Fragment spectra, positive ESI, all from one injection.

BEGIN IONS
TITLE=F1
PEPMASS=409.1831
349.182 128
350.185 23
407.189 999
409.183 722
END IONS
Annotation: Ion formula probably C16H34KO9+. Another ion of the same compound would help confirm this. RT 0.7 min.

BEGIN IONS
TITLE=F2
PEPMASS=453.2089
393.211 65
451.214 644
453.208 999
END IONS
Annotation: Composition C18H38KO10+; not identified further. Another ion of the same compound would help confirm this. RT 0.7 min.

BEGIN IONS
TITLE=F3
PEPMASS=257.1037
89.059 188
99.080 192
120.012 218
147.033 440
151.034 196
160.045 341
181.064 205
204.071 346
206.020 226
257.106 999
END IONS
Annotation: By mass alone: 89.059 C4H9O2+. Formula: undetermined. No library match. RT 0.9 min.

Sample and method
Species: Homo sapiens
MS platform: maXis
Preparation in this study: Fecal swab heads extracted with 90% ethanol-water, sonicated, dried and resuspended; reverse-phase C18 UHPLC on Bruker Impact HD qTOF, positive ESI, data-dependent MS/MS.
Extract: 90% ethanol-water
Material: feces (swab extract)
Data set: AMG Veg 500 09222016
Tags: fecal, American Gut, plant eaters
MassIVE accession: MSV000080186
